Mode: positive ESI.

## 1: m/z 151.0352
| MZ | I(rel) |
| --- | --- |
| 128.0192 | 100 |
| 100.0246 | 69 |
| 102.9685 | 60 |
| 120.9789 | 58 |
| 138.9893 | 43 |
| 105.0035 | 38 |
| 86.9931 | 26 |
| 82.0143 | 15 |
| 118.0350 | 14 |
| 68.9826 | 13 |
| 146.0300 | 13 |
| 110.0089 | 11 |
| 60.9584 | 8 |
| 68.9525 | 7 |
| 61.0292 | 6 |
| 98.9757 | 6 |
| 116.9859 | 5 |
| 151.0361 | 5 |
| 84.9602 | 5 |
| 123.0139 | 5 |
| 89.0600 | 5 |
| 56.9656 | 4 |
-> Likely magnesium adduct ion: MgC5H7N2O2+. A better scan would help confirm this. Estimated probability 0.77. It comes off at 0.9 min.

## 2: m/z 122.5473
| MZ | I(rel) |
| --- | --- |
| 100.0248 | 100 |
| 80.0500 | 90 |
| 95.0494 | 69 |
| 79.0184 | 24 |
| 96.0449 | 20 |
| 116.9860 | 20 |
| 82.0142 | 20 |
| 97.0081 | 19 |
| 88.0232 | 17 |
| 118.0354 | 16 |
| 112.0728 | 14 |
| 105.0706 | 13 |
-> No annotation. It comes off at 0.9 min.

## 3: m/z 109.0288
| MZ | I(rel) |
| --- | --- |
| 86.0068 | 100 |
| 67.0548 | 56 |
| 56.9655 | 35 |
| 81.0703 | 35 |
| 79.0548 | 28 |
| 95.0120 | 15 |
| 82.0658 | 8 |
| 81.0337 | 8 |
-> Tentative composition C6H5O2+. The call may need more than this one scan. Much of the strong signal is not assigned to this ion. It comes off at 0.9 min.

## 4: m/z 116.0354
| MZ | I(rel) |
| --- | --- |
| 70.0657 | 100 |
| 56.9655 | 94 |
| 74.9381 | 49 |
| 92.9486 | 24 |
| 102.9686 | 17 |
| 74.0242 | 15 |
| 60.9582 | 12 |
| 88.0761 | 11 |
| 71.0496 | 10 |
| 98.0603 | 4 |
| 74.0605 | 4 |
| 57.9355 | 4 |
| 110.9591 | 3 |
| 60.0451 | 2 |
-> Precursor loses C2H2O to 74.0242. By mass alone: 74.0242 C2H4NO2+. It comes off at 0.9 min.

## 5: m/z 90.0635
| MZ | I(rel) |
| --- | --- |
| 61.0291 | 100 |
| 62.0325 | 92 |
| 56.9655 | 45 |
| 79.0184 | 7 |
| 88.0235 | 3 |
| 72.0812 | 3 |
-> Precursor loses C2H4 to 62.0325. It comes off at 1.0 min.

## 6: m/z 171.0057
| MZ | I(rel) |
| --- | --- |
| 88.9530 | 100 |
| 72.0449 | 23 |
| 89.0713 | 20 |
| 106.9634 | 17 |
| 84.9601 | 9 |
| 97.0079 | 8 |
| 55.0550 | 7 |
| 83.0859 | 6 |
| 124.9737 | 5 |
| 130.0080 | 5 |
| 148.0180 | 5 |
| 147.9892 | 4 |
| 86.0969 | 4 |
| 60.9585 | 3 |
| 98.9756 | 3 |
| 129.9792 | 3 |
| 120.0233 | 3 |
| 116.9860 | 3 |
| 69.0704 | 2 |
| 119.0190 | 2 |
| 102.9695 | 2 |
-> Unassigned. It comes off at 1.0 min.

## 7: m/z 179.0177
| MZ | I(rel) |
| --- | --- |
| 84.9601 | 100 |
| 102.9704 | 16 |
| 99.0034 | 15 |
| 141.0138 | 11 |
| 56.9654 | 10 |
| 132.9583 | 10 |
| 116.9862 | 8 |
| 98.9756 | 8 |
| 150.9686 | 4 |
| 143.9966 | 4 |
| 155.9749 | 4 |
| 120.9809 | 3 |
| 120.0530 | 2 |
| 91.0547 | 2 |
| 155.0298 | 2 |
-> Reads as inorganic or metal-containing ion. Estimated probability 0.80. It comes off at 1.0 min.

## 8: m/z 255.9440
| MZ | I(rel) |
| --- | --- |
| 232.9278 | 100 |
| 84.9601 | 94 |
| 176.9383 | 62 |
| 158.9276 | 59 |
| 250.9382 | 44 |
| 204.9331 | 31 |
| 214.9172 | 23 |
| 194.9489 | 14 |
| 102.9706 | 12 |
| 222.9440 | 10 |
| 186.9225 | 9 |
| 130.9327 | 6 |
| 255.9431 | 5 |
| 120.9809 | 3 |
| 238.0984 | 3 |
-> Reads as inorganic or metal-containing ion. Estimated probability 0.80. It comes off at 1.0 min.

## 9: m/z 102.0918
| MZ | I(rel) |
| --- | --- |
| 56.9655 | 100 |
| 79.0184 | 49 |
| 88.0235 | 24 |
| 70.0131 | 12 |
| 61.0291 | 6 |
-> Tentative composition C5H12NO+. This ion alone may not settle the call. Much of the strong signal is not assigned to this ion. It comes off at 1.1 min.

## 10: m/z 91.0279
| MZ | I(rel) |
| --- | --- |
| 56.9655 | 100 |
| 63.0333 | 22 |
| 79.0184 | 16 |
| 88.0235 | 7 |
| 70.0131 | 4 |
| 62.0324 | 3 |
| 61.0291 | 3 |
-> Precursor loses CO to 63.0333. It comes off at 1.1 min.

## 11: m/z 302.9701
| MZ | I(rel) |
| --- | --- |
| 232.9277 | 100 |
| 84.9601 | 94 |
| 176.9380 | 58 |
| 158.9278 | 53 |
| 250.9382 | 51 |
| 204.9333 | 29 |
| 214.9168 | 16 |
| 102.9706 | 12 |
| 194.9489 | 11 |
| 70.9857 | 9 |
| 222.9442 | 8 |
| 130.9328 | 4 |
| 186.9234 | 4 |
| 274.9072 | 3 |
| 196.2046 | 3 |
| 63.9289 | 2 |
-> Reads as inorganic or metal-containing ion. Estimated probability 0.80. It comes off at 1.1 min.

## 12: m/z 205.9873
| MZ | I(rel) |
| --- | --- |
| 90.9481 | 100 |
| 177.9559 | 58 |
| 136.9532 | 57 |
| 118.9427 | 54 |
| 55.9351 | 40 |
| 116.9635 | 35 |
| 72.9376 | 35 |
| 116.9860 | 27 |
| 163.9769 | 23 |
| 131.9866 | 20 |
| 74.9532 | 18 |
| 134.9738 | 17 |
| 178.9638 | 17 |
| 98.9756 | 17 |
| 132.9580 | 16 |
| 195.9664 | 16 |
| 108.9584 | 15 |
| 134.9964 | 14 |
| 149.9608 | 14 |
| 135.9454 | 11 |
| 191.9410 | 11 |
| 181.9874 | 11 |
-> Reads as inorganic or metal-containing ion. Estimated probability 0.80. It comes off at 1.1 min.

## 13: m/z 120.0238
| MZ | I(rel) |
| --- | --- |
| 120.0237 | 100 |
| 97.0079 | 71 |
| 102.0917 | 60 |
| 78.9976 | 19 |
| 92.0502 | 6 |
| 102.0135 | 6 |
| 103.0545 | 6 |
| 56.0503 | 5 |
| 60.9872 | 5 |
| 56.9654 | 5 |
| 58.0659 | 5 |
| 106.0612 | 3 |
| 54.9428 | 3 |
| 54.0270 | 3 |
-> By mass alone: 56.0503 C3H6N+. It comes off at 1.1 min.

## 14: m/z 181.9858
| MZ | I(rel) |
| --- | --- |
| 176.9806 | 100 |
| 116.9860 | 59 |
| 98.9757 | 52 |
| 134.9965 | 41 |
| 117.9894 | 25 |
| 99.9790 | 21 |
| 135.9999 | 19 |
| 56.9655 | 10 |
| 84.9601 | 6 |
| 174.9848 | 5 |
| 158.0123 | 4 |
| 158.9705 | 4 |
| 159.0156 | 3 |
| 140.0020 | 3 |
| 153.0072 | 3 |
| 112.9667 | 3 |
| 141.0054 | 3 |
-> Reads as inorganic or metal-containing ion. Estimated probability 0.80. It comes off at 1.1 min.

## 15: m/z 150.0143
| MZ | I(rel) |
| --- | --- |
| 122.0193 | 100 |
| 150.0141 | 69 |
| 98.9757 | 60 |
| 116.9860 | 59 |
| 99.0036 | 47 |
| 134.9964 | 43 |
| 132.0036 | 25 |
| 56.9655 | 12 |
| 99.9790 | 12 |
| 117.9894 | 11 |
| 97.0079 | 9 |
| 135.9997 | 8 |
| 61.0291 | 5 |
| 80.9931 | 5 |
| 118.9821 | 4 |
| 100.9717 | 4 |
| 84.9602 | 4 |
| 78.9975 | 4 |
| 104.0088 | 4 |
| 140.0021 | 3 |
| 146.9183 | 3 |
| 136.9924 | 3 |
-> Precursor loses H2O to 132.0036, CO to 122.0193. It comes off at 1.1 min.

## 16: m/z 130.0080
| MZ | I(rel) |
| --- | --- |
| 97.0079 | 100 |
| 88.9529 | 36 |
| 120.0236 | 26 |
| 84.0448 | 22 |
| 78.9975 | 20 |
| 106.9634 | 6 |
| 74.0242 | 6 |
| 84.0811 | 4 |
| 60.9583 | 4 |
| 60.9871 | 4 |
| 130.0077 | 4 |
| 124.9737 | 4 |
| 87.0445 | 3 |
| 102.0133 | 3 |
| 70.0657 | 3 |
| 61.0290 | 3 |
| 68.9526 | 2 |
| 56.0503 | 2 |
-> No confident match or formula. It comes off at 1.1 min.

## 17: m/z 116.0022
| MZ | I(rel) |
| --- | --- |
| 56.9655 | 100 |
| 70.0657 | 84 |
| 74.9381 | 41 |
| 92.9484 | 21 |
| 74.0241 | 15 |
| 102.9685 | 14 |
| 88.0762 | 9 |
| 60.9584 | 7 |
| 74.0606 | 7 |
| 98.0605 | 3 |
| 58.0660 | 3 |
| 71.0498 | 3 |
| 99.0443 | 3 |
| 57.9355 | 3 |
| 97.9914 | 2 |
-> Unassigned. It comes off at 1.1 min.

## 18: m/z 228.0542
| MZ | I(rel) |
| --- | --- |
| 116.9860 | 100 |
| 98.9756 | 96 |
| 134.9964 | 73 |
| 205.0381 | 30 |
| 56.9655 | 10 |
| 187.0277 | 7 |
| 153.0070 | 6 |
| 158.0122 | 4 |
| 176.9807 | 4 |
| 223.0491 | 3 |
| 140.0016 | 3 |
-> Likely calcium adduct ion: CaC8H14NO4+. Estimated probability 0.91. It comes off at 1.1 min.

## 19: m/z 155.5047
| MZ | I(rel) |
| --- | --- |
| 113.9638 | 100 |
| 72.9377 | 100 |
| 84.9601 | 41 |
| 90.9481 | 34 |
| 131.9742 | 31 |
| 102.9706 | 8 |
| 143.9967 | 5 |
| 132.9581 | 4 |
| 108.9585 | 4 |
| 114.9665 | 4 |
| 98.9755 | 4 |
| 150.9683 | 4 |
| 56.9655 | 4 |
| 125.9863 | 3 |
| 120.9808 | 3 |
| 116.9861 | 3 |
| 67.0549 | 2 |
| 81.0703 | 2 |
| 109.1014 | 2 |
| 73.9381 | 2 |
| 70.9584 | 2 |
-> Reads as inorganic or metal-containing ion. Estimated probability 0.80. It comes off at 1.1 min.

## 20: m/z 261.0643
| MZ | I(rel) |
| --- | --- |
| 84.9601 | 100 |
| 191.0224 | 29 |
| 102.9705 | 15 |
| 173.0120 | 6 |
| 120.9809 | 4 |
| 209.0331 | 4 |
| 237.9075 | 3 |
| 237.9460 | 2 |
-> Likely calcium adduct ion: CaC9H17O6+. Estimated probability 0.92. It comes off at 1.1 min.

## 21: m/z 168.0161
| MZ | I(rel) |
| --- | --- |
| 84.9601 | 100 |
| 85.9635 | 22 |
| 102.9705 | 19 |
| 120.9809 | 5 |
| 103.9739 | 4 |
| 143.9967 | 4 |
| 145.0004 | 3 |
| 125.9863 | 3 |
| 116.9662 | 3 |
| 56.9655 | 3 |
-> Reads as inorganic or metal-containing ion. Estimated probability 0.80. It comes off at 1.1 min.

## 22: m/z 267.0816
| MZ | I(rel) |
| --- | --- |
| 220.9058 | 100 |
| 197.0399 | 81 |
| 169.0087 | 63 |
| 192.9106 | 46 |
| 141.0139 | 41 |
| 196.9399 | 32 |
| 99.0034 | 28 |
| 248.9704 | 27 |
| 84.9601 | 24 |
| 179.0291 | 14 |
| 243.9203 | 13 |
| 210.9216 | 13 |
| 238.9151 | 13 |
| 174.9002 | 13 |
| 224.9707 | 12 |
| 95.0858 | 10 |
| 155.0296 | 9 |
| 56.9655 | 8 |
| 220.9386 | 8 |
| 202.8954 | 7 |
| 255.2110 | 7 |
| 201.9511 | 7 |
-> By mass alone: 95.0858 C7H11+. It comes off at 1.1 min.

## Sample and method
MS platform: Q Exactive Plus
Run details: setting: city: Ladera Ranch; material: backyard soil; extract: methanol/dichloromethane/ethyl acetate/acetonitrile 1:1:1:1; method: C18 reverse phase, positive mode, Q Exactive Plus; state: CA
Title: Universtiy of Oklahoma USA soils 2019
